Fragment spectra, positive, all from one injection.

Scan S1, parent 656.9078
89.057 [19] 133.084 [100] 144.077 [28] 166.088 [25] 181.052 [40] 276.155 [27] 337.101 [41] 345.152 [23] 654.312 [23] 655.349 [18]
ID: Formula: undetermined. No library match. Retention time: 212 s.

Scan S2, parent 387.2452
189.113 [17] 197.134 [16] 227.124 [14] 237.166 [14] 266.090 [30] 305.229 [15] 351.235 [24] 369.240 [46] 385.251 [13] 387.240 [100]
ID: Formula: undetermined. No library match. Retention time: 239 s.

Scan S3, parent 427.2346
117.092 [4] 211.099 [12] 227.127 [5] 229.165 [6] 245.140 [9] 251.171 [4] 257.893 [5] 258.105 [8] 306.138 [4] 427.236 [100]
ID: Formula: undetermined. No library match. Retention time: 239 s.

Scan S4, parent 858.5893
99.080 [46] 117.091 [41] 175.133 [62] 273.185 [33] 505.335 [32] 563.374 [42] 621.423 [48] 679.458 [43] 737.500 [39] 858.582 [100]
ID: Fragments with one fitting formula: 117.091 C6H13O2+, 99.080 C6H11O+. Formula: undetermined. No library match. Retention time: 553 s.

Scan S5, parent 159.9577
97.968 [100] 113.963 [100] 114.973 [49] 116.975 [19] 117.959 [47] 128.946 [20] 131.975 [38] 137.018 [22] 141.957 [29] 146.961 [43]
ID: Reads as inorganic or metal-containing ion. Retention time: 706 s.

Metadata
Species: Homo sapiens
Mass spectrometer: maXis
Study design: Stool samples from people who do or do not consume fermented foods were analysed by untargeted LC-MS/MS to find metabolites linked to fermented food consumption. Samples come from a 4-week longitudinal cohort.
Sample: material: feces
Project: Danone fermentation study
MassIVE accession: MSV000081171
